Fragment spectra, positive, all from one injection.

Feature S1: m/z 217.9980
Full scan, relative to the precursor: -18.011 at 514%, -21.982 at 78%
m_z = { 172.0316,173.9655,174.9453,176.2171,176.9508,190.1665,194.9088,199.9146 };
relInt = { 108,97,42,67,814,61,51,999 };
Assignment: Reads as inorganic or metal-containing ion. Confidence 0.65. RT = 5.9 min Energy setting: 35.

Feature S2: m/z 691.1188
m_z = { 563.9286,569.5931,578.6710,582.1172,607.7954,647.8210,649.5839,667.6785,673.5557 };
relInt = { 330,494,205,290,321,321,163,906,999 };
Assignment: Reads as inorganic or metal-containing ion. Confidence 0.65. The spectrum may be mixed. RT = 6.5 min Energy setting: 35.

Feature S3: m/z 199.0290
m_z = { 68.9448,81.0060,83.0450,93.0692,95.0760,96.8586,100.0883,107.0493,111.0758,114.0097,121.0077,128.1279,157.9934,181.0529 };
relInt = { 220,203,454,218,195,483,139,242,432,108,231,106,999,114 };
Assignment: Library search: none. No confident formula. Fragments with one fitting formula: 107.0493 C7H7O+. The spectrum may be mixed. RT = 9.5 min Energy setting: 35.

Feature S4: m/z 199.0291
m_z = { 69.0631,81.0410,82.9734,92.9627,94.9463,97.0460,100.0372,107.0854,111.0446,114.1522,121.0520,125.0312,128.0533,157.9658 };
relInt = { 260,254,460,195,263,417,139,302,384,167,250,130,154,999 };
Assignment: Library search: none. No confident formula. Fragments with one fitting formula: 111.0446 C6H7O2+. RT = 10.5 min Energy setting: 35.

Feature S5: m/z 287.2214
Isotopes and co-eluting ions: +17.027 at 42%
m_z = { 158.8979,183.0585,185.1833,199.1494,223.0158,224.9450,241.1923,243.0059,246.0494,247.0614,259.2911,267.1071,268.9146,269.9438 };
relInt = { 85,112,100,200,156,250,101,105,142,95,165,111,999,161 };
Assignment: Tentative composition C16H31O4+. Much of the strong signal is not assigned to this ion. RT = 10.7 min Energy setting: 35.

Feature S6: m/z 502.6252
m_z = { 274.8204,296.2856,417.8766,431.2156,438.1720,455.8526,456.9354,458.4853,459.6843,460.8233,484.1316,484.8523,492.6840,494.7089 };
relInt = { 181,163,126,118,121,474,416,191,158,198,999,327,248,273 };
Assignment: Reads as inorganic or metal-containing ion. Confidence 0.65. The spectrum may be mixed. RT = 10.7 min Energy setting: 35.

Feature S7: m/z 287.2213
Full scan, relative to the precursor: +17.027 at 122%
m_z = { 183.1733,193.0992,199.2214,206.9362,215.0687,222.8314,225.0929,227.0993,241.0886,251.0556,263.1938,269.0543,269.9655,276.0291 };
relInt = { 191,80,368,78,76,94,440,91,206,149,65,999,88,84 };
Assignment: Tentative composition C16H31O4+. Much of the strong signal is not assigned to this ion. RT = 11.5 min Energy setting: 35.

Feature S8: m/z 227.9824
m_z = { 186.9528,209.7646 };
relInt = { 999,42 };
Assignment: Reads as inorganic or metal-containing ion. Confidence 0.65. RT = 11.7 min Energy setting: 35.

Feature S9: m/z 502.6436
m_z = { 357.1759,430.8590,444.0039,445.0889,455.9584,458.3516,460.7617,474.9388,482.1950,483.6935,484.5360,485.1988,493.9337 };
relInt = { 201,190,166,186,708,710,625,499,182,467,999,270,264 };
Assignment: Reads as inorganic or metal-containing ion. Confidence 0.65. The spectrum may be mixed. RT = 11.8 min Energy setting: 35.

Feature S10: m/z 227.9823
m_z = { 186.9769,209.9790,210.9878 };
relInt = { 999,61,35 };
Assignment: Reads as inorganic or metal-containing ion. Confidence 0.65. RT = 12.5 min Energy setting: 35.

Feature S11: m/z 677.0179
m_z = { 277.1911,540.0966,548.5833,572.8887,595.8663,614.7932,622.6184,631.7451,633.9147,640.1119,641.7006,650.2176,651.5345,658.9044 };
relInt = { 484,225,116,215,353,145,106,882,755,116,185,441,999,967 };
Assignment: Reads as inorganic or metal-containing ion. Confidence 0.65. RT = 12.6 min Energy setting: 35.

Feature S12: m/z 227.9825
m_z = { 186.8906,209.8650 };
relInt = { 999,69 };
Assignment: Reads as inorganic or metal-containing ion. Confidence 0.65. RT = 12.9 min Energy setting: 35.

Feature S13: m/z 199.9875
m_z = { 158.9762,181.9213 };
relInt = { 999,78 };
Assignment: Reads as inorganic or metal-containing ion. Confidence 0.65. RT = 12.9 min Energy setting: 35.

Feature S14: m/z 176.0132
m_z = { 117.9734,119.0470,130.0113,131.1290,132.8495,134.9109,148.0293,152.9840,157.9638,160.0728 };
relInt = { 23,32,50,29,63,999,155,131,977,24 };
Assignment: Reads as inorganic or metal-containing ion. Confidence 0.65. RT = 13.4 min Energy setting: 35.

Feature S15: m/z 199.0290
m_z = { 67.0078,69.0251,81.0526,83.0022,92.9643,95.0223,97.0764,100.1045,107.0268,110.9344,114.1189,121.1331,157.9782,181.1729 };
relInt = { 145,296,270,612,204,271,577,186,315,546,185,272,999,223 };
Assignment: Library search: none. No confident formula. The spectrum may be mixed. RT = 13.5 min Energy setting: 35.

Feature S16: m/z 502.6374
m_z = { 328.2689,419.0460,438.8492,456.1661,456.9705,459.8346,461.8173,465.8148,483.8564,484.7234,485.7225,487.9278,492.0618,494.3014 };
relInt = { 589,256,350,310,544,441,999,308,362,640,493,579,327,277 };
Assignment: Reads as inorganic or metal-containing ion. Confidence 0.65. The spectrum may be mixed. RT = 14.2 min Energy setting: 35.

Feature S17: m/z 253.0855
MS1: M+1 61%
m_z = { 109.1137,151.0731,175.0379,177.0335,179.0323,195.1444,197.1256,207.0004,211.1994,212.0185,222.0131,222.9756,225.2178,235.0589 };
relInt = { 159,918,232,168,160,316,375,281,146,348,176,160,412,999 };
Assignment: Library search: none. No confident formula. Mass differences fit C6H6 to 175.0379. RT = 14.3 min Energy setting: 35.

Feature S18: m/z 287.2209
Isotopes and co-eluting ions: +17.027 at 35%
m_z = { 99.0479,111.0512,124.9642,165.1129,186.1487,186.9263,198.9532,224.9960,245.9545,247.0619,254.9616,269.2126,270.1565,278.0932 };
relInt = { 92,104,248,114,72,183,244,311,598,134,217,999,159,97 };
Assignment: Tentative composition C16H31O4+. Much of the strong signal is not assigned to this ion. RT = 14.5 min Energy setting: 35.

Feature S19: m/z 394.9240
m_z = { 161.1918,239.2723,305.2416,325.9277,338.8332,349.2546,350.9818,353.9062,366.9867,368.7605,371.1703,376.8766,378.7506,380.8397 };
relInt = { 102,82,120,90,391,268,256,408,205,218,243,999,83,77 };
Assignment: Reads as inorganic or metal-containing ion. Confidence 0.65. The spectrum may be mixed. RT = 15.6 min Energy setting: 35.

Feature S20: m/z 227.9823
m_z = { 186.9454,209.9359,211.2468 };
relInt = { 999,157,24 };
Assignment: Reads as inorganic or metal-containing ion. Confidence 0.65. The spectrum may be mixed. RT = 16.4 min Energy setting: 35.

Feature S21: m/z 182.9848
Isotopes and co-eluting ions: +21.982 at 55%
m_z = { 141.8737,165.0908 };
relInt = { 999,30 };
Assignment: Reads as inorganic or metal-containing ion. Confidence 0.65. RT = 16.5 min Energy setting: 35.

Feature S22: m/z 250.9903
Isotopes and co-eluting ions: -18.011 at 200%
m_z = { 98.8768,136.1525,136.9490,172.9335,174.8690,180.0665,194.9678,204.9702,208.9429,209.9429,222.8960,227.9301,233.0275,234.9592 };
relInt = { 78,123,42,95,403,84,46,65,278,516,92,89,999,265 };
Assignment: Reads as inorganic or metal-containing ion. Confidence 0.65. RT = 17.4 min Energy setting: 35.

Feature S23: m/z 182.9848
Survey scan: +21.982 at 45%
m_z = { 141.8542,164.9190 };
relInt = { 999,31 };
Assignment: Reads as inorganic or metal-containing ion. Confidence 0.80. RT = 17.5 min Energy setting: 35.

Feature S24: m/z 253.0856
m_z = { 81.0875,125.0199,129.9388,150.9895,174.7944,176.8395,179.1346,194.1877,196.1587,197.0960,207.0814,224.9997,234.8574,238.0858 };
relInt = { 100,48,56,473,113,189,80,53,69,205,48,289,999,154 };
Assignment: Tentative composition C16H13O3+. Much of the strong signal is not assigned to this ion. RT = 17.5 min Energy setting: 35.

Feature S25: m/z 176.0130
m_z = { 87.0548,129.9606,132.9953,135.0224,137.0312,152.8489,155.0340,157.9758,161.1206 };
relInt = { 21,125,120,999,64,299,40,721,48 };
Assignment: Reads as inorganic or metal-containing ion. This scan alone may not settle the call. Confidence 0.78. RT = 17.7 min Energy setting: 35.

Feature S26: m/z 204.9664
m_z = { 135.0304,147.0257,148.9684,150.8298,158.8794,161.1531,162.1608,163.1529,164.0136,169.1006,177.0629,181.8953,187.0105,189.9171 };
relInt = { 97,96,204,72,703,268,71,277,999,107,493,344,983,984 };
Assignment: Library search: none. No confident formula. The spectrum may be mixed. RT = 18.2 min Energy setting: 35.

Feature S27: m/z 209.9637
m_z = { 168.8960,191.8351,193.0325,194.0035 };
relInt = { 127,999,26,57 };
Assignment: Reads as inorganic or metal-containing ion. Confidence 0.65. The spectrum may be mixed. RT = 18.2 min Energy setting: 35.

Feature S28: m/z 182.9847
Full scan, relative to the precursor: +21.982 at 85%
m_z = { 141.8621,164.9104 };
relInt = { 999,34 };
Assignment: Reads as inorganic or metal-containing ion. Confidence 0.65. RT = 18.3 min Energy setting: 35.

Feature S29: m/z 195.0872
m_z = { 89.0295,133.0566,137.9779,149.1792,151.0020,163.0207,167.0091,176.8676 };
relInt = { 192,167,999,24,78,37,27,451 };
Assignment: Tentative composition C8H11N4O2+. This scan alone may not settle the call. Much of the strong signal is not assigned to this ion. RT = 18.3 min Energy setting: 35.

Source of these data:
MS platform: LTQ-FT (Thermo Fisher Scientific)
This injection: blank injection
Title: LC-MS analysis of parsley
